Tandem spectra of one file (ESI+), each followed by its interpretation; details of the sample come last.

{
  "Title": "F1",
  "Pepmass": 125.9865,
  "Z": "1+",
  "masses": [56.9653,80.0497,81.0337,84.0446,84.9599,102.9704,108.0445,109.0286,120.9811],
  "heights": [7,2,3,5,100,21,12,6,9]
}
Probably not a sample metabolite as such: calcium adduct ion, CaC3H4NO2+. RT = 1.5 min

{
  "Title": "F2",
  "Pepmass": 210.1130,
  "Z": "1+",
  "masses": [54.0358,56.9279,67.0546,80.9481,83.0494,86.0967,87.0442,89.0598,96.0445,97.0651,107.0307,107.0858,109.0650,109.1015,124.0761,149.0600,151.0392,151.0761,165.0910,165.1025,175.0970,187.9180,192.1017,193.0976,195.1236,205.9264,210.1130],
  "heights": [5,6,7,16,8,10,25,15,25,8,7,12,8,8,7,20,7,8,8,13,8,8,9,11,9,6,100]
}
Ion formula probably C11H16NO3+. RT = 1.7 min.
Fragment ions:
- 210.1130 C11H16NO3+ precursor
- 192.1017 C11H14NO2+ (H2O lost)
- 165.0910 C10H13O2+ (CH3NO lost)
- 151.0761 C9H11O2+ (C2H5NO lost)
- 151.0392 C8H7O3+ (C3H9N lost)
- 149.0600 C9H9O2+ (C2H7NO lost)
- 124.0761 C7H10NO+ (C4H6O2 lost)
- 109.1015 C8H13+ (C3H3NO3 lost)
- 109.0650 C7H9O+ (C4H7NO2 lost)
- 107.0858 C8H11+ (C3H5NO3 lost)
- 97.0651 C6H9O+ (C5H7NO2 lost)
- 96.0445 C5H6NO+ (C6H10O2 lost)
- 87.0442 C4H7O2+ (C7H9NO lost)
- 86.0967 C5H12N+ (C6H4O3 lost)
- 83.0494 C5H7O+ (C6H9NO2 lost)
- 67.0546 C5H7+ (C6H9NO3 lost)

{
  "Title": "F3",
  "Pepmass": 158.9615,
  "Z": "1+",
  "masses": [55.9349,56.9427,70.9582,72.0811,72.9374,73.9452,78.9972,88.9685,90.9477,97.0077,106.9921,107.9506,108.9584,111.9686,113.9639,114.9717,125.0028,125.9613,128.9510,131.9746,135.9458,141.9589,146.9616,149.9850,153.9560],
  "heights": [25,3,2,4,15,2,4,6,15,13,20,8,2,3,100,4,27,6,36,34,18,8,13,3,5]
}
Likely inorganic or metal-containing ion. RT = 1.5 min

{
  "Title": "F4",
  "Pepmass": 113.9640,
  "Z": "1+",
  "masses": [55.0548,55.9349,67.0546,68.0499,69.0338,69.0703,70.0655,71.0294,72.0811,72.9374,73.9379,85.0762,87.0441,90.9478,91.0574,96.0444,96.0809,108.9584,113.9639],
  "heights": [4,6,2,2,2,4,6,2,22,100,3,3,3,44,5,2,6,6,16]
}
Probably not a sample metabolite as such: iron adduct ion, FeC2H4NO+. RT = 1.8 min

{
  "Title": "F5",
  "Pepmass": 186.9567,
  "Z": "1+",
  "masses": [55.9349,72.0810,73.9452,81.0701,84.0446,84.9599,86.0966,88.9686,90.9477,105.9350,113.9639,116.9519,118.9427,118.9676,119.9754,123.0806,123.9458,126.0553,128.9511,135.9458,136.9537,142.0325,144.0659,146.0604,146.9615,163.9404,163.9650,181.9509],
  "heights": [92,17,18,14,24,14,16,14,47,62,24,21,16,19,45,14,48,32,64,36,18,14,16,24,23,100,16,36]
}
Likely inorganic or metal-containing ion. RT = 1.4 min

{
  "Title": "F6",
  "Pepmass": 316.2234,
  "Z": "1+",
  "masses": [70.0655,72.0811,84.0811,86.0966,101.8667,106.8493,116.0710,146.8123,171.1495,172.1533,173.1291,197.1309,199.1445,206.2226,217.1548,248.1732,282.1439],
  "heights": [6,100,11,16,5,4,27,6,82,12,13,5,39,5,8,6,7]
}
Likely CC(C)C(N)C(=O)NC(C(=O)NC(C(=O)O)C(C)C)C(C)C or a close isomer (C15H29N3O4, [M+H]+). Likely class: Polypeptides. RT = 1.8 min.
Fragment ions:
- 217.1548 C10H21N2O3+ (C5H9NO lost)
- 199.1445 C10H19N2O2+ (C5H11NO2 lost)
- 173.1291 C8H17N2O2+ (C7H13NO2 lost)
- 171.1495 C9H19N2O+ (C6H11NO3 lost)
- 116.0710 C5H10NO2+
- 86.0966 C5H12N+
- 84.0811 C5H10N+
- 72.0811 C4H10N+
- 70.0655 C4H8N+
Chance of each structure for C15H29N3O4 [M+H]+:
- 70% CC(C)C(N)C(=O)NC(C(=O)NC(C(=O)O)C(C)C)C(C)C
- 30% none of these

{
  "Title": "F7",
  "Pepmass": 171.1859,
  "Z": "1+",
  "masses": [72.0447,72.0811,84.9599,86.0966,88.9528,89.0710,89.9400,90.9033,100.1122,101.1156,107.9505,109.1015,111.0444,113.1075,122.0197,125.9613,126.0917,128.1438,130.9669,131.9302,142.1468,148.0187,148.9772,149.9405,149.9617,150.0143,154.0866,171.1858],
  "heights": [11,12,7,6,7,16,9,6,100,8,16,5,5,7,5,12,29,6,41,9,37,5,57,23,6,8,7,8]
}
Ion C10H23N2+, likely [M+H]+ of C10H22N2; structure open. Much of the strong signal is not assigned to this ion. RT = 1.7 min

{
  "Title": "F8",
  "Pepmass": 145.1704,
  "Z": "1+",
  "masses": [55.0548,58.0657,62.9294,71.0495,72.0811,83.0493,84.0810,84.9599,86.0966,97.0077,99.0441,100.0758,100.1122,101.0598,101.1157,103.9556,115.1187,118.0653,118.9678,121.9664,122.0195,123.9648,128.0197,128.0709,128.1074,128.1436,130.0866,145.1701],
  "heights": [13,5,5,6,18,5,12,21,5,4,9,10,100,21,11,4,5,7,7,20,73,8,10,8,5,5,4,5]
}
Ion C8H21N2+, likely [M+H]+ of C8H20N2; structure open. Much of the strong signal is not assigned to this ion. RT = 1.5 min

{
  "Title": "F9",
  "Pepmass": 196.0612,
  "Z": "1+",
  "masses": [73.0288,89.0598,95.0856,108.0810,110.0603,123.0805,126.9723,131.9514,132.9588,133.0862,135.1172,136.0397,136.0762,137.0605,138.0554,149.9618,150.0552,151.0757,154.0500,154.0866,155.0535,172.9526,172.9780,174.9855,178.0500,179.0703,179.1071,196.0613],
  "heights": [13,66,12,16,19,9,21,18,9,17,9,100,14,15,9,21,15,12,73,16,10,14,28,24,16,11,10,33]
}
Ion C9H10NO4+, likely [M+H]+ of C9H9NO4; structure open. RT = 1.5 min.
Fragment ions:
- 196.0613 C9H10NO4+ precursor
- 178.0500 C9H8NO3+ (H2O lost)
- 154.0500 C7H8NO3+ (C2H2O lost)
- 150.0552 C8H8NO2+ (CH2O2 lost)
- 138.0554 C7H8NO2+ (C2H2O2 lost)
- 137.0605 C8H9O2+ (CHNO2 lost)
- 136.0397 C7H6NO2+ (C2H4O2 lost)
- 110.0603 C6H8NO+ (C3H2O3 lost)
- 108.0810 C7H10N+ (C2O4 lost)
- 73.0288 C3H5O2+ (C6H5NO2 lost)

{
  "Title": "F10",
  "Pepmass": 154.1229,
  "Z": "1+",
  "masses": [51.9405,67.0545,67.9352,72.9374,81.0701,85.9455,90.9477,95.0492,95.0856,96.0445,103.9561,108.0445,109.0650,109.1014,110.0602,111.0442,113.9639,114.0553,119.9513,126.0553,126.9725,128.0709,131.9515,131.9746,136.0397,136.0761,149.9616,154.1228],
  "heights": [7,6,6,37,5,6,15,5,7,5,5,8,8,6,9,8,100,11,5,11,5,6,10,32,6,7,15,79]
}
Ion formula probably C9H16NO+. This scan alone may not settle the call. Much of the strong signal is not assigned to this ion. RT = 1.5 min

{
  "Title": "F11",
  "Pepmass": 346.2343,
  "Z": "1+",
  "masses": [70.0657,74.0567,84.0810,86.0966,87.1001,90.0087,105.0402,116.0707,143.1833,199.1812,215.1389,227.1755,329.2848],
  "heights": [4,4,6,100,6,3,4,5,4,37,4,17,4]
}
Tentatively Leu-Leu-Thr, CC(C)CC(N)C(=O)NC(CC(C)C)C(=O)NC(C(=O)O)C(C)O or a related isomer (C16H31N3O5, [M+H]+). RT = 1.7 min.
Fragment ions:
- 227.1755 C12H23N2O2+ (C4H9NO3 lost)
- 215.1389 C10H19N2O3+ (C6H13NO2 lost)
- 199.1812 C11H23N2O+ (C5H9NO4 lost)
- 116.0707 C5H10NO2+
- 86.0966 C5H12N+
- 84.0810 C5H10N+

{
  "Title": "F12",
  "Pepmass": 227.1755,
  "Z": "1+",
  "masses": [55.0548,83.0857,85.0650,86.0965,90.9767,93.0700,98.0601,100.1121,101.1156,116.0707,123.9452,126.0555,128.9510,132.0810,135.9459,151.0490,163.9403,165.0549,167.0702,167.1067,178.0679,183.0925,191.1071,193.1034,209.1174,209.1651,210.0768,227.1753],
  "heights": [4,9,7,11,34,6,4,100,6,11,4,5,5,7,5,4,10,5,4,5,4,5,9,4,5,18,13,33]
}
Ion C12H23N2O2+, likely [M+H]+ of C12H22N2O2; structure open. RT = 1.5 min.
Fragment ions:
- 227.1753 C12H23N2O2+ precursor
- 209.1651 C12H21N2O+ (H2O lost)
- 167.1067 C10H15O2+ (C2H8N2 lost)
- 132.0810 C9H10N+ (C3H13NO2 lost)
- 126.0555 C6H8NO2+ (C6H15N lost)
- 116.0707 C5H10NO2+ (C7H13N lost)
- 100.1121 C6H14N+ (C6H9NO2 lost)
- 98.0601 C5H8NO+ (C7H15NO lost)
- 93.0700 C7H9+ (C5H14N2O2 lost)
- 86.0965 C5H12N+ (C7H11NO2 lost)
- 85.0650 C5H9O+ (C7H14N2O lost)
- 83.0857 C6H11+ (C6H12N2O2 lost)
- 55.0548 C4H7+ (C8H16N2O2 lost)

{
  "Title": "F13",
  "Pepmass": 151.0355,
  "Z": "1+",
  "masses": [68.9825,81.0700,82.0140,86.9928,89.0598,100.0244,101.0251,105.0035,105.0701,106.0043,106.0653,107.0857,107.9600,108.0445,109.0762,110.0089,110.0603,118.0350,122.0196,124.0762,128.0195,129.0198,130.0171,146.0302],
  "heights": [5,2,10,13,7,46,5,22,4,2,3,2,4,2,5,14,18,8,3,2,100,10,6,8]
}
Probably not a sample metabolite as such: magnesium adduct ion, MgC5H7N2O2+. RT = 1.5 min

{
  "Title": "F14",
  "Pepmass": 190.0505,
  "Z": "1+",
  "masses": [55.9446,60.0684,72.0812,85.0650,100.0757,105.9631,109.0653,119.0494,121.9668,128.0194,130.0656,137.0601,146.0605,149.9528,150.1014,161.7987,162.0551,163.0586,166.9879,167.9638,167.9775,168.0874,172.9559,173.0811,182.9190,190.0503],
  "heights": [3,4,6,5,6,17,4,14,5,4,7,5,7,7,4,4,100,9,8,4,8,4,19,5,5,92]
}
Ion C10H8NO3+, likely [M+H]+ of C10H7NO3; structure open. This scan alone may not settle the call. RT = 1.5 min.
Fragment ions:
- 190.0503 C10H8NO3+ precursor
- 162.0551 C9H8NO2+ (CO lost)
- 146.0605 C9H8NO+ (CO2 lost)
- 119.0494 C8H7O+ (C2HNO2 lost)
Chance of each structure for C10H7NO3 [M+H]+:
- 27% Kynurenic acid, O=C(O)c1cc(=O)c2ccccc2[nH]1
- 5% oxepino[4,5-b]pyridine-3-carboxylic acid, O=C(O)c1cnc2c(c1)C=COC=C2
- 68% none of these

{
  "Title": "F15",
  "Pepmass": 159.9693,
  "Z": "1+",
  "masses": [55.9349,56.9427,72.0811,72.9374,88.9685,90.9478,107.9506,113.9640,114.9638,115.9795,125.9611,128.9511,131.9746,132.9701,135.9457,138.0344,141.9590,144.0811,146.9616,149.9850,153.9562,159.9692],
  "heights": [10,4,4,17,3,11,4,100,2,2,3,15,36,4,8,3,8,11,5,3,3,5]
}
Likely inorganic or metal-containing ion. RT = 1.5 min

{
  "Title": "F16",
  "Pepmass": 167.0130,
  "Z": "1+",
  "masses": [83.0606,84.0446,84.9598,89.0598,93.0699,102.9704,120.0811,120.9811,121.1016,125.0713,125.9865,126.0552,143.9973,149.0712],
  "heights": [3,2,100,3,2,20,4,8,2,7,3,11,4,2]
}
Likely inorganic or metal-containing ion. RT = 1.6 min

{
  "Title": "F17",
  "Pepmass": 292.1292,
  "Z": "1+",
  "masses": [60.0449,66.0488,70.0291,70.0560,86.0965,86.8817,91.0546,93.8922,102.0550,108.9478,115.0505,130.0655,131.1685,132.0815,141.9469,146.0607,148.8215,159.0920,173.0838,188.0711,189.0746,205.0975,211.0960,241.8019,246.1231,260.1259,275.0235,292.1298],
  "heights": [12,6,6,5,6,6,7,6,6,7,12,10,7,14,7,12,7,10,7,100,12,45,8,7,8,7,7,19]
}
Likely NC(CO)C(=O)NC(Cc1c[nH]c2ccccc12)C(=O)O or a close isomer (C14H17N3O4, [M+H]+). Likely class: Carboxylic acids and derivatives. RT = 1.7 min.
Fragment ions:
- 292.1298 C14H18N3O4+ precursor
- 205.0975 C11H13N2O2+ (C3H5NO2 lost)
- 188.0711 C11H10NO2+ (C3H8N2O2 lost)
- 159.0920 C10H11N2+ (C4H7NO4 lost)
- 146.0607 C9H8NO+ (C5H10N2O3 lost)
- 132.0815 C9H10N+ (C5H8N2O4 lost)
- 130.0655 C9H8N+ (C5H10N2O4 lost)
- 115.0505 C4H7N2O2+ (C10H11NO2 lost)
- 102.0550 C4H8NO2+ (C10H10N2O2 lost)
- 91.0546 C7H7+
- 86.0965 C5H12N+
- 70.0291 C3H4NO+
- 60.0449 C2H6NO+
Chance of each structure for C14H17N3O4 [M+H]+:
- 70% NC(CO)C(=O)NC(Cc1c[nH]c2ccccc12)C(=O)O
- 30% none of these

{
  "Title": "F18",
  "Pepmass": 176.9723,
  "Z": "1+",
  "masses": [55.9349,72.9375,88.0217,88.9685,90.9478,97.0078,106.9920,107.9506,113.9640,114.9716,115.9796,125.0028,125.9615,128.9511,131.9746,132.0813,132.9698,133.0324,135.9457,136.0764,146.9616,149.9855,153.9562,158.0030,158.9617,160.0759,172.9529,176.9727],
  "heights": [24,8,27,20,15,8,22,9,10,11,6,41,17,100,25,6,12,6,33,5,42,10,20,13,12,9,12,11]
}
Likely inorganic or metal-containing ion. RT = 1.8 min

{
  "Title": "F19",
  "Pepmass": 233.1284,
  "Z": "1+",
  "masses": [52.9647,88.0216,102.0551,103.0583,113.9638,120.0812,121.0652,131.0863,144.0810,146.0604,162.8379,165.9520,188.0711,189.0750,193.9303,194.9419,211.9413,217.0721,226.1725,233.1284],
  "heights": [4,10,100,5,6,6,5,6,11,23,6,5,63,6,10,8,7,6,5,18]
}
[M+H]+ of C13H16N2O2; best candidate, uncertain: 2-(dimethylamino)-3-(1H-indol-3-yl)propanoic acid, CN(C)C(Cc1c[nH]c2ccccc12)C(=O)O. Likely class: Indoles and derivatives. RT = 1.5 min.
Fragment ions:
- 233.1284 C13H17N2O2+ precursor
- 188.0711 C11H10NO2+ (C2H7N lost)
- 146.0604 C9H8NO+ (C4H9NO lost)
- 144.0810 C10H10N+ (C3H7NO2 lost)
- 131.0863 C10H11+ (C3H6N2O2 lost)
- 121.0652 C8H9O+ (C5H8N2O lost)
- 120.0812 C8H10N+ (C5H7NO2 lost)
- 102.0551 C4H8NO2+ (C9H9N lost)
Chance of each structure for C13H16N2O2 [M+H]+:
- 69% 2-(dimethylamino)-3-(1H-indol-3-yl)propanoic acid, CN(C)C(Cc1c[nH]c2ccccc12)C(=O)O
- 31% none of these

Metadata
Species: Homo sapiens
Instrument: Q Exactive
Preparation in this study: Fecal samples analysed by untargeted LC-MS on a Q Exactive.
Material: feces
Clinical group: inflammatory bowel disease
Title: IBD Stool Samples Metabolomics
MassIVE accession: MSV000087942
